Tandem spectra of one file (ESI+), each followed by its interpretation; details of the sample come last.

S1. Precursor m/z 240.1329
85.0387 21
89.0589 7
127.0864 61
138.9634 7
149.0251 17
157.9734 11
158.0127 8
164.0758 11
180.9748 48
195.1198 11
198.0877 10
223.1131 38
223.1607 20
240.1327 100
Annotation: Small ions: 89.0589 C4H9O2+, 85.0387 C3H5N2O+. Observed at 0.1 min.

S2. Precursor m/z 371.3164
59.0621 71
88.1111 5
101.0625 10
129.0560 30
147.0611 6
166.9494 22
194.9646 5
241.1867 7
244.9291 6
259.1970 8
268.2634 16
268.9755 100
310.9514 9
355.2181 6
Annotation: Ion C22H43O4+, likely [M+H]+ of C22H42O4; structure open. Observed at 0.1 min.

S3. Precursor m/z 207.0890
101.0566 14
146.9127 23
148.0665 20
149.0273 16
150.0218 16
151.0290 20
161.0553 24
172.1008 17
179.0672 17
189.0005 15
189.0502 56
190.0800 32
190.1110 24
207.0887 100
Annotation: No annotation. Observed at 0.3 min.

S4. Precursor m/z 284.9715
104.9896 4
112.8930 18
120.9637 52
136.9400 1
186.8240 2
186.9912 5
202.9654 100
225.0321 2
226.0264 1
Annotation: Reads as inorganic or metal-containing ion. Observed at 0.4 min.

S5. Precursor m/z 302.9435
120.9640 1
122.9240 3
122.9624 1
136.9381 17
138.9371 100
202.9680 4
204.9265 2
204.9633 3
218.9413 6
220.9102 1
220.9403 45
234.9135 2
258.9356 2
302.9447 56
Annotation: Reads as inorganic or metal-containing ion. Observed at 0.4 min.

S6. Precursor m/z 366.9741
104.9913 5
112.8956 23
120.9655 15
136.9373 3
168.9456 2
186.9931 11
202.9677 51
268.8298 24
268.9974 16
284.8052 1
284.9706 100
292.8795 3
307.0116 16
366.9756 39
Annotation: Reads as inorganic or metal-containing ion. Observed at 0.4 min.

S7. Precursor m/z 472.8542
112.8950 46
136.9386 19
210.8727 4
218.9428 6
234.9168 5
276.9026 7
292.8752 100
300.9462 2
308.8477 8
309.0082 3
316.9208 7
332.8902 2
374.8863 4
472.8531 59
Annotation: Reads as inorganic or metal-containing ion. Observed at 0.4 min.

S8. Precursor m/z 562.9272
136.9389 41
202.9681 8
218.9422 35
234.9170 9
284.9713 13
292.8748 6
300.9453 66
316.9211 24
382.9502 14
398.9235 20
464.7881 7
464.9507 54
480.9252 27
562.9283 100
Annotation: Reads as inorganic or metal-containing ion. Observed at 0.4 min.

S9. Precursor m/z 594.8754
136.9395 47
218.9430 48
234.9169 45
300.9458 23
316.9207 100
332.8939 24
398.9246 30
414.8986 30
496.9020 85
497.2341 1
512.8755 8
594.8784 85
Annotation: Reads as inorganic or metal-containing ion. Observed at 0.4 min.

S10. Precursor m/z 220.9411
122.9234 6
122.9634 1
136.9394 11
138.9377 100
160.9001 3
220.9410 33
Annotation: Reads as inorganic or metal-containing ion. Observed at 0.4 min.

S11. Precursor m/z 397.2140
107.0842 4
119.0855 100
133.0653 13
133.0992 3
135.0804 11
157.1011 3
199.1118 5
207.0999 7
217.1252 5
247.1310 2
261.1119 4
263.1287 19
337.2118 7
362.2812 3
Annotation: Small ions: 119.0855 C9H11+. Tentative formulas, best first: C23H29N2O4+ (84% of fragment height). Observed at 0.9 min.

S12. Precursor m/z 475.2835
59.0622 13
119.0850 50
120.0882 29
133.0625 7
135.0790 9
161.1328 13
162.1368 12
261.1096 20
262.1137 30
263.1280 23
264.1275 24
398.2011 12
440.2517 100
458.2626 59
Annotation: Small ions: 161.1328 C12H17+, 119.0850 C9H11+. Observed at 1.0 min.

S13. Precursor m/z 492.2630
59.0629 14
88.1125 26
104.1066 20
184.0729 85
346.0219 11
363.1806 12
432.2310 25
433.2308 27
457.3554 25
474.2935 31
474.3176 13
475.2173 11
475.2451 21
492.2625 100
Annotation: Small ions: 104.1066 C5H14NO+, 88.1125 C5H14N+. Commonly read as 104.1066 (choline), though other structures fit. Observed at 1.1 min.

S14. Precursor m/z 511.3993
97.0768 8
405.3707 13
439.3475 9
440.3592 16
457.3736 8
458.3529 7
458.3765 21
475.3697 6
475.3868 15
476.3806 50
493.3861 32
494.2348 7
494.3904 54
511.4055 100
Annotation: Losses from the precursor: H2O to 493.3861. Small ions: 97.0768 C5H9N2+. Observed at 1.2 min.

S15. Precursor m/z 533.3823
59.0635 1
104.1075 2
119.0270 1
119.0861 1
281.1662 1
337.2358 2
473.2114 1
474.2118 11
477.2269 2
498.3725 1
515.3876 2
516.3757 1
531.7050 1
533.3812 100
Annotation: Small ions: 119.0861 C9H11+, 104.1075 C5H14NO+. Commonly read as 104.1075 (choline), though other structures fit. Observed at 1.2 min.

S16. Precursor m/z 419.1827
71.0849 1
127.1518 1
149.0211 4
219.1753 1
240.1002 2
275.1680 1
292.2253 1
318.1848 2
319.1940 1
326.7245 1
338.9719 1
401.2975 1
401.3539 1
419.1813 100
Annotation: Ion formula probably C24H28NaO5+. Another ion of the same compound would help confirm this. Observed at 1.3 min.

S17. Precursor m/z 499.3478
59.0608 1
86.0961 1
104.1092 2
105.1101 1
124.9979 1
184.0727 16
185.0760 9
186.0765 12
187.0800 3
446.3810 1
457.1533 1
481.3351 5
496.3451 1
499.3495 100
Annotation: Losses from the precursor: H2O to 481.3351. Small ions: 86.0961 C5H12N+. Observed at 1.5 min.

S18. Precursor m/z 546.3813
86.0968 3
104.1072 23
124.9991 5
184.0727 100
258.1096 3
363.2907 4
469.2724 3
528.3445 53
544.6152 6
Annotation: Small ions: 104.1072 C5H14NO+. Commonly read as 104.1072 (choline), though other structures fit. Tentative formulas, best first: C32H52NO6+ (82% of fragment height). Observed at 1.6 min.

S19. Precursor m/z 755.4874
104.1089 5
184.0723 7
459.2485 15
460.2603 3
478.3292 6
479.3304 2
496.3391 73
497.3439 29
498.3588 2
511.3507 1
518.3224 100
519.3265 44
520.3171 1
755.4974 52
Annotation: Tentative formulas, best first: C41H72O10P+ (93% of fragment height). Observed at 1.6 min.

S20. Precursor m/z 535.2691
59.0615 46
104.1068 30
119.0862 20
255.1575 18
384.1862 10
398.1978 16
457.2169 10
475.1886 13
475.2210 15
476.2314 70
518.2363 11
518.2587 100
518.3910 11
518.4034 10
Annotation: Small ions: 119.0862 C9H11+, 104.1068 C5H14NO+. Commonly read as 104.1068 (choline), though other structures fit. Observed at 1.8 min.

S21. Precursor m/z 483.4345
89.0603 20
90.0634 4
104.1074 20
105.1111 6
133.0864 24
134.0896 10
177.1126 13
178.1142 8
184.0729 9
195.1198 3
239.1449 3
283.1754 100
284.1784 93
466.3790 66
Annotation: Small ions: 133.0864 C6H13O3+, 104.1074 C5H14NO+, 89.0603 C4H9O2+. Commonly read as 133.0864 (polyethylene glycol unit), 104.1074 (choline), 89.0603 (polyethylene glycol unit), though other structures fit. Observed at 2.0 min.

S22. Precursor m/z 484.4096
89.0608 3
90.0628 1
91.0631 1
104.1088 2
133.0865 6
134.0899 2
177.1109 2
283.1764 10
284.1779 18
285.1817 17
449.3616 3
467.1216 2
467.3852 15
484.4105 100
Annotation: Small ions: 133.0865 C6H13O3+, 89.0608 C4H9O2+. Commonly read as 133.0865 (polyethylene glycol unit), 89.0608 (polyethylene glycol unit), though other structures fit. Observed at 2.1 min.

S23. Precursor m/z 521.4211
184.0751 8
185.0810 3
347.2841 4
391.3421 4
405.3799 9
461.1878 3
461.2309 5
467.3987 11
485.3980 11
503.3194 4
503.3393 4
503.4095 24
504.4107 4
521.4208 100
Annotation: Losses from the precursor: H2O to 503.4095, 2 H2O to 485.3980. Observed at 2.3 min.

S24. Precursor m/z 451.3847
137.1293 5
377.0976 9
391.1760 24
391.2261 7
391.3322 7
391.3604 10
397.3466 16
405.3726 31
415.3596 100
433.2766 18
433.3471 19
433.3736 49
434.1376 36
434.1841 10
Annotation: Losses from the precursor: H2O to 433.3736, C2H4O2 to 391.3604. Observed at 2.3 min.

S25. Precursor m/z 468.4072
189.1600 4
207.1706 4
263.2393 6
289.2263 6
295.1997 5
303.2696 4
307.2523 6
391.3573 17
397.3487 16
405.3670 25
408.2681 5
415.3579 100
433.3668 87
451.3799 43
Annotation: Losses from the precursor: NH3 to 451.3799, H2O + NH3 to 433.3668. Tentative formulas, best first: C28H54NO4+ (58% of fragment height). Assuming C28H54NO4+: fragments: 451.3799 C28H51O4+, 433.3668 C28H49O3+, 415.3579 C28H47O2+, 397.3487 C28H45O+, 391.3573 C26H47O2+. Observed at 2.3 min.

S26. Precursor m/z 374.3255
69.0732 5
88.1145 8
95.0847 7 C7H11+
121.1022 9 C9H13+
123.1170 9 C9H15+
135.1152 11
151.1426 5
247.2432 26 C18H31+
265.2501 55
283.2633 21 C18H35O2+
339.2882 80 C21H39O3+
357.3000 100 C21H41O4+
358.0699 14
374.3246 45 C21H44NO4+ precursor
Annotation: Probably MG 18:1, C21H40O4, as [M+NH4]+. Observed at 3.0 min.

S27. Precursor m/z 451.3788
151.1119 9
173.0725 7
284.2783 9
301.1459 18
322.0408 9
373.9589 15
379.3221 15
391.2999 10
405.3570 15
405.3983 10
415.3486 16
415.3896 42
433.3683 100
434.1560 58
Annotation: Ion formula probably C28H51O4+. Observed at 3.0 min.

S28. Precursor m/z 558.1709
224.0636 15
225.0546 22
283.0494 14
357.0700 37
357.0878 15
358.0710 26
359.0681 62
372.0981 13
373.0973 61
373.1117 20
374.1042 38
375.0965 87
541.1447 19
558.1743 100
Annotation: Losses from the precursor: NH3 to 541.1447. Tentative formulas, best first: C30H28N3O6S+ (96% of fragment height). Observed at 3.0 min.

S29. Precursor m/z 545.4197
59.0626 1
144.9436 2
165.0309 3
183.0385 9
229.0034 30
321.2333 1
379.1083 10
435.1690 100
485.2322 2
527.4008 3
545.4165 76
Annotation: Ion formula probably C32H58NaO5+. Another ion of the same compound would help confirm this. Much of the strong signal is not assigned to this ion. Observed at 3.1 min.

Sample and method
Method: positive mode QTOF
Run type: pooled QC
Dataset: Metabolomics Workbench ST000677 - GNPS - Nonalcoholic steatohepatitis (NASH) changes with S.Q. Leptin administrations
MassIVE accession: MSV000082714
